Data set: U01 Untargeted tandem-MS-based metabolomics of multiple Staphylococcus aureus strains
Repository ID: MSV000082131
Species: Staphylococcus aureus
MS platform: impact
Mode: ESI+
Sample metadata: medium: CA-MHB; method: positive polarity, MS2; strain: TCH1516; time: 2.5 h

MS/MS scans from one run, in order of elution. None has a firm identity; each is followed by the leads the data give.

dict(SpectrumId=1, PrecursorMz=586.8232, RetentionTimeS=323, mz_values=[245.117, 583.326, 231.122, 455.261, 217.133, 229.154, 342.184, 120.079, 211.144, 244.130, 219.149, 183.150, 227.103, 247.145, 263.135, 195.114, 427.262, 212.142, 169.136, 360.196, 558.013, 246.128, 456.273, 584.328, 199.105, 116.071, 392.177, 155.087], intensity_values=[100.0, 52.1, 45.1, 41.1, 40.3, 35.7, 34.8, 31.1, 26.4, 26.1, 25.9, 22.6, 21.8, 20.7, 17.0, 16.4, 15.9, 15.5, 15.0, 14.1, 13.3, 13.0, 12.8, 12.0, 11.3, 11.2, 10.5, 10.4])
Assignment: Small ions: 116.071 C5H10NO2+.

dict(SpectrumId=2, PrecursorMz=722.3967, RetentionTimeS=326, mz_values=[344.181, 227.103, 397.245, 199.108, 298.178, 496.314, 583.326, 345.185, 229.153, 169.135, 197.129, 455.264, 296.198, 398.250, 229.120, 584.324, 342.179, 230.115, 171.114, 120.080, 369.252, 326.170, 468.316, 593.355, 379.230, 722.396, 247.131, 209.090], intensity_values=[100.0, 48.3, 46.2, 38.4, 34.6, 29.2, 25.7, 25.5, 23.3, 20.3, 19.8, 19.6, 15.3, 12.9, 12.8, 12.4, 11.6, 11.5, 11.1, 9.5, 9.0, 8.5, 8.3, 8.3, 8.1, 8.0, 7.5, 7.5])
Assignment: Small ions: 120.080 C8H10N+.

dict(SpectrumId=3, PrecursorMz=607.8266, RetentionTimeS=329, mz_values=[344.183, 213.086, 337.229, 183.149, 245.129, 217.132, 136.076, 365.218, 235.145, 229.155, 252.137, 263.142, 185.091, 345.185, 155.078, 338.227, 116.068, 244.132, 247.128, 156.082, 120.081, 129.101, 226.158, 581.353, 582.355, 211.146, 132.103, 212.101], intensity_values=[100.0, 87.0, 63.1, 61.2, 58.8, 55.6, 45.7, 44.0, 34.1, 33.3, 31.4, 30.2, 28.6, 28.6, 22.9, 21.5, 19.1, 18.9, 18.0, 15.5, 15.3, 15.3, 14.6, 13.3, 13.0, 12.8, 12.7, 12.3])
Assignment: Small ions: 156.082 C11H10N+, 120.081 C8H10N+.

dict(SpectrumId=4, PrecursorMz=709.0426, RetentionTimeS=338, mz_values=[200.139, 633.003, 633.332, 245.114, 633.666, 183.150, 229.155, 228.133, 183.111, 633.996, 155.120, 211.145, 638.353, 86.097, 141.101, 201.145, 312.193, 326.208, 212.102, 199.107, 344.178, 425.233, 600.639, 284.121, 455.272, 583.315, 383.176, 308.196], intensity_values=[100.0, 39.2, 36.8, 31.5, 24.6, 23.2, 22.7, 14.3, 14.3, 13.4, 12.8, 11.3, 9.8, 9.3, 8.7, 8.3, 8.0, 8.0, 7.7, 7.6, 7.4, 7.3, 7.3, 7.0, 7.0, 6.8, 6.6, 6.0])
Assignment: Small ions: 86.097 C5H12N+.

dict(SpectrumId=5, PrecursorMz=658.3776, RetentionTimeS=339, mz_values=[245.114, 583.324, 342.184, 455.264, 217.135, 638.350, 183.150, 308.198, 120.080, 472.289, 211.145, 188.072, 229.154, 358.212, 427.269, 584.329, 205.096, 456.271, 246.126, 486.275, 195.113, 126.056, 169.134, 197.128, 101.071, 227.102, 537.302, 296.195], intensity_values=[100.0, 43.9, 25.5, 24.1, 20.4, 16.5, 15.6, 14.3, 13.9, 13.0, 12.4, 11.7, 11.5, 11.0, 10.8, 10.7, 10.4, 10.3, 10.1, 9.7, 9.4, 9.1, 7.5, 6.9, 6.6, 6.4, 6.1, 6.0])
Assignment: Small ions: 126.056 C6H8NO2+, 101.071 C4H9N2O+.

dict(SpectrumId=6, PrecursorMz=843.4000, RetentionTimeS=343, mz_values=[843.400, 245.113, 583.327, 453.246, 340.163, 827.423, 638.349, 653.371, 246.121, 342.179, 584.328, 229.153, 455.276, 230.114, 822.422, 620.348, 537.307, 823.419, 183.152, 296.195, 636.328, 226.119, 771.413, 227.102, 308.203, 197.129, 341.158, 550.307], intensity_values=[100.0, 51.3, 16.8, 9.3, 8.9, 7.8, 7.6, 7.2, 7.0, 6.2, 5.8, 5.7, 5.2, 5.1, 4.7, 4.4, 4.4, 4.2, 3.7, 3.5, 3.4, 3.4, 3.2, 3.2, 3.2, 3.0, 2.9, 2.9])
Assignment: C41H56N8NaO10+; most likely C41H56N8O10 as [M+Na]+. No structure assigned. Another ion of the same compound would help confirm this. Confidence 0.72.

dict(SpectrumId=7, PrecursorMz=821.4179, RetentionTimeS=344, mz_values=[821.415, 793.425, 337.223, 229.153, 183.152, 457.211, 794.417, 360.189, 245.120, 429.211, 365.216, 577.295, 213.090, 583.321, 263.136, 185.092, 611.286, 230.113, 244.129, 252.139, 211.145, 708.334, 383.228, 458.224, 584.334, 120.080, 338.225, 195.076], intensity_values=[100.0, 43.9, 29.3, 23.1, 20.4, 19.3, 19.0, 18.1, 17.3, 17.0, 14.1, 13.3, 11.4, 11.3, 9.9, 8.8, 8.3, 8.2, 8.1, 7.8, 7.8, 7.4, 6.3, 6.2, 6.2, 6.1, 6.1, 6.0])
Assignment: C41H57N8O10+; most likely C41H56N8O10 as [M+H]+. No structure assigned. This scan alone may not settle the call. Confidence 0.75.

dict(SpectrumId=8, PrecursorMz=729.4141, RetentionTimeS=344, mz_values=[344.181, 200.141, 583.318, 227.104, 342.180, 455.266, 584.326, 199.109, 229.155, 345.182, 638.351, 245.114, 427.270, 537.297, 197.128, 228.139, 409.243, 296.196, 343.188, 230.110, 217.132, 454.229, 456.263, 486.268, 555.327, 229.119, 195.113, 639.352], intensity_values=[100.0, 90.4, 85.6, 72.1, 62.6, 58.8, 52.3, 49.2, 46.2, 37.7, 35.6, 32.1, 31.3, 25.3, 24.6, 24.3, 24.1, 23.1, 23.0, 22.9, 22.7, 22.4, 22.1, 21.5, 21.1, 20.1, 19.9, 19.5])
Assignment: Neutral losses: C3H9NO2 to 638.351.

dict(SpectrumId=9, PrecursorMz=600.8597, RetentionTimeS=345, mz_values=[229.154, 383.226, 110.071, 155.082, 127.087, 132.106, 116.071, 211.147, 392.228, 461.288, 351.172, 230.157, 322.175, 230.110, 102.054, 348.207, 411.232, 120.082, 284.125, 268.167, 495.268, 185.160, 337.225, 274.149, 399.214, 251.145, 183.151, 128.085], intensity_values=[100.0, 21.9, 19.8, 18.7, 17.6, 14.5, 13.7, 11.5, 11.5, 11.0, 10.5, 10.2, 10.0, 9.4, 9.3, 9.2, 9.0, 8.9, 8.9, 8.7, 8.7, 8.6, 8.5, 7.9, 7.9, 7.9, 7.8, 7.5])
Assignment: Small ions: 116.071 C5H10NO2+, 102.054 C4H8NO2+.

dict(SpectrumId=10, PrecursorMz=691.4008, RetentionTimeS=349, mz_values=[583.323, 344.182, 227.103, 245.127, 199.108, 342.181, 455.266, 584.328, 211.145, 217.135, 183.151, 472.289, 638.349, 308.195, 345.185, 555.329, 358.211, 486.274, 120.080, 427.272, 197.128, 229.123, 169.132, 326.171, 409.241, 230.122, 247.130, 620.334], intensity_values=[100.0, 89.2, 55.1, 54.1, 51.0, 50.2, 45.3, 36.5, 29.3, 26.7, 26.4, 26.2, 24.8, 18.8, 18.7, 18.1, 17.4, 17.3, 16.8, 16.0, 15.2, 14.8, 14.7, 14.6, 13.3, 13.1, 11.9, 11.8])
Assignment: No confident match or formula.

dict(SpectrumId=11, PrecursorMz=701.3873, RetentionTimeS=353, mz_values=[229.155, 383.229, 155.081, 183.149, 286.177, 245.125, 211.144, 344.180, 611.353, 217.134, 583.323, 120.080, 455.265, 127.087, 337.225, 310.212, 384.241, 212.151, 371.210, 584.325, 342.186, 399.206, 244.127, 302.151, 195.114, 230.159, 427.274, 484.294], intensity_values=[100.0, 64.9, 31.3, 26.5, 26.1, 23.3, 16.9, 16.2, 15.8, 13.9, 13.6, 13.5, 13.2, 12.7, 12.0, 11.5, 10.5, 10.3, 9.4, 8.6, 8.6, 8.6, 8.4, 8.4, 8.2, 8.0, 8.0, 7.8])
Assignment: Fragments: 286.177 C13H24N3O4+, 229.155 C11H21N2O3+, 183.149 C10H19N2O+, 155.081 C7H11N2O2+. Best ion formula, uncertain: C35H53N6O9+. Confidence 0.63.

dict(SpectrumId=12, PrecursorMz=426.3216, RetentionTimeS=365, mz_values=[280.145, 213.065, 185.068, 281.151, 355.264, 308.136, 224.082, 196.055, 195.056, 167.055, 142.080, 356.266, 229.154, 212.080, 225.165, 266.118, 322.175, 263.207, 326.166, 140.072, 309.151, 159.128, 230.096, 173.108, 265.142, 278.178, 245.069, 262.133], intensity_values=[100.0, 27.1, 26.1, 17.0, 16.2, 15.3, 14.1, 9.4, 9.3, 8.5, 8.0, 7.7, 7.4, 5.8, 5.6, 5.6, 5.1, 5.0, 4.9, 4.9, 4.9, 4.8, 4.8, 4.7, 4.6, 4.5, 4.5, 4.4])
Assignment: Best ion formula, uncertain: C24H44NO5+. This scan alone may not settle the call. Much of the strong signal is not assigned to this ion.

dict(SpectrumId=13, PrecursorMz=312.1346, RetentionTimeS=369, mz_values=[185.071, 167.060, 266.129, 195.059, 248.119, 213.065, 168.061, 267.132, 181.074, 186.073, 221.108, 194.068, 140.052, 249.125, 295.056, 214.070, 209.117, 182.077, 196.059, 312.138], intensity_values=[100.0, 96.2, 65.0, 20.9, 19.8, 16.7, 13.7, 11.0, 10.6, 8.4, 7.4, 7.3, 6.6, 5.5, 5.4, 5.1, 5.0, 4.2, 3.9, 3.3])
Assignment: Assigned ions: 185.071 C11H9N2O+, 167.060 C11H7N2+. Tentatively CC(C)C(NC(=O)c1cc2c(cn1)[nH]c1ccccc12)C(=O)O (C17H17N3O3, [M+H]+). Confidence 0.57.
Possible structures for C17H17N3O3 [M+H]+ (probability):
  0.57 CC(C)C(NC(=O)c1cc2c(cn1)[nH]c1ccccc12)C(=O)O
  0.05 CC(C)C(NC(=O)c1nccc2c1[nH]c1ccccc12)C(=O)O (in silico)
  0.38 something else

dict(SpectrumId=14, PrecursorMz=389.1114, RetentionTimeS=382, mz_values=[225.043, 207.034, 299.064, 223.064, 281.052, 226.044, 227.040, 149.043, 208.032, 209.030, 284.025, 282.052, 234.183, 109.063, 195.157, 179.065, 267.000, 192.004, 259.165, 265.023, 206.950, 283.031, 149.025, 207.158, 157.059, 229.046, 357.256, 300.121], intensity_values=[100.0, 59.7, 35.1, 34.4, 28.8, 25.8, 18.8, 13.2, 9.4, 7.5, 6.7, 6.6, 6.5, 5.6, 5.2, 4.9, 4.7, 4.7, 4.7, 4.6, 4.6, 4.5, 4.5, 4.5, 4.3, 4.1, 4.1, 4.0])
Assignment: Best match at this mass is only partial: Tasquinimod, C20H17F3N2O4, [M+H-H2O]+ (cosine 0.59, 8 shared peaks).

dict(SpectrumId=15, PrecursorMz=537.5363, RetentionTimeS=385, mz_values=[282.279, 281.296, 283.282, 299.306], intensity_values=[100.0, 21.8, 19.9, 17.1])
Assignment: Main product ions: 299.306 C18H39N2O+, 282.279 C18H36NO+, 281.296 C18H37N2+. [M+H]+ of C34H68N2O2; a weak lead is N-[2-(hexadecanoylamino)ethyl]hexadecanamide, CCCCCCCCCCCCCCCC(=O)NCCNC(=O)CCCCCCCCCCCCCCC or something close to it. Confidence 0.68.
Possible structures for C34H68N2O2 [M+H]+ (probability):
  0.68 N-[2-(hexadecanoylamino)ethyl]hexadecanamide, CCCCCCCCCCCCCCCC(=O)NCCNC(=O)CCCCCCCCCCCCCCC
  0.32 something else

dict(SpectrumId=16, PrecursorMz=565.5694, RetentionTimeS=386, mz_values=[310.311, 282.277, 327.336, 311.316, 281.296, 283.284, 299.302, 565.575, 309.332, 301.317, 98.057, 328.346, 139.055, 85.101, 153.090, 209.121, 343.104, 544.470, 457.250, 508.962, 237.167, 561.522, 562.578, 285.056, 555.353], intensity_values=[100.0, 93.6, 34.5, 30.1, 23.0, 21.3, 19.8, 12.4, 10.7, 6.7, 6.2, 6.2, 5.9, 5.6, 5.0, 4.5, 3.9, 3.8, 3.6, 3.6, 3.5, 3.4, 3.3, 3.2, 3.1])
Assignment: Fragment formulas: 327.336 C20H43N2O+, 310.311 C20H40NO+, 282.277 C18H36NO+, 281.296 C18H37N2+, 153.090 C9H13O2+, 85.101 C6H13+. Likely N-[2-(hexadecanoylamino)ethyl]octadecanamide, CCCCCCCCCCCCCCCCCC(=O)NCCNC(=O)CCCCCCCCCCCCCCC or a close isomer (C36H72N2O2, [M+H]+). Confidence 0.71.
Possible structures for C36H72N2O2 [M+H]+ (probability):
  0.71 N-[2-(hexadecanoylamino)ethyl]octadecanamide, CCCCCCCCCCCCCCCCCC(=O)NCCNC(=O)CCCCCCCCCCCCCCC
  0.29 something else

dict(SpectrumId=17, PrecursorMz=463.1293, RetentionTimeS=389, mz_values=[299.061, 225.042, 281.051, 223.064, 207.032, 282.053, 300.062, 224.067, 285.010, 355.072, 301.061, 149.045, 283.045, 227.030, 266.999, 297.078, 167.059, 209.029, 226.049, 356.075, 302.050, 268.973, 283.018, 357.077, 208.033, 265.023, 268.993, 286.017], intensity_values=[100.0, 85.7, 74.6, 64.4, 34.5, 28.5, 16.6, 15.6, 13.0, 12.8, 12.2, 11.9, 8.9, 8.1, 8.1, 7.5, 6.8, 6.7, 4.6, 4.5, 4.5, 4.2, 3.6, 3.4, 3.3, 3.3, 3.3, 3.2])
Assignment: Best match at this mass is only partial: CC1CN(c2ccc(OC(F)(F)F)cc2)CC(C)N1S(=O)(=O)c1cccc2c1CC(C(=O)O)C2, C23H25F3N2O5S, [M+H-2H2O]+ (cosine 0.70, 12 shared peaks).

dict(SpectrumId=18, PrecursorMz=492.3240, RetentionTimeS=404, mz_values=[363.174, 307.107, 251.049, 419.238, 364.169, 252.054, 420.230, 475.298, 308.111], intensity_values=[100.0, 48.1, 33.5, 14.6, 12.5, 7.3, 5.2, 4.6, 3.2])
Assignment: Peaks explained: 363.174 C20H28O4P+, 307.107 C16H20O4P+. Tentatively bis(2,4-ditert-butylphenyl) hydrogen phosphate, CC(C)(C)c1ccc(OP(=O)(O)Oc2ccc(C(C)(C)C)cc2C(C)(C)C)c(C(C)(C)C)c1 (C28H43O4P, [M+NH4]+). Confidence 0.63.
Possible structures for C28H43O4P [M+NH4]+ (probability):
  0.63 bis(2,4-ditert-butylphenyl) hydrogen phosphate, CC(C)(C)c1ccc(OP(=O)(O)Oc2ccc(C(C)(C)C)cc2C(C)(C)C)c(C(C)(C)C)c1
  0.04 bis(2,6-ditert-butylphenyl) hydrogen phosphate, CC(C)(C)c1cccc(C(C)(C)C)c1OP(=O)(O)Oc1c(C(C)(C)C)cccc1C(C)(C)C
  0.03 bis(3,5-ditert-butylphenyl) hydrogen phosphate, CC(C)(C)c1cc(OP(=O)(O)Oc2cc(C(C)(C)C)cc(C(C)(C)C)c2)cc(C(C)(C)C)c1
  0.30 something else

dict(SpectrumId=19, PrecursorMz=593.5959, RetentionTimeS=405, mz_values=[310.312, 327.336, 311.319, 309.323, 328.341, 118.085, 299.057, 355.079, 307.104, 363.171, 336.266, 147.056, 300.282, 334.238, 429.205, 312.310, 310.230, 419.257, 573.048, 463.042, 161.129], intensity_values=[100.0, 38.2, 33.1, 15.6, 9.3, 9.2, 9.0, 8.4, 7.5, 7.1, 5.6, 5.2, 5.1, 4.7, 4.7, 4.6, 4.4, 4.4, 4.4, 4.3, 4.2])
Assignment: C38H77N2O2+; most likely C38H76N2O2 as [M+H]+. No structure assigned. This scan alone may not settle the call. Confidence 0.79.
Possible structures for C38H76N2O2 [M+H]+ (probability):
  0.35 CCCCCCCCCCCCCCCCCC(=O)NCCNC(=O)CCCCCCCCCCCCCCCCC
  0.04 CC(C)CCCCCCCCCCCCCCC(=O)NCCNC(=O)CCCCCCCCCCCCCCC(C)C
  0.61 something else
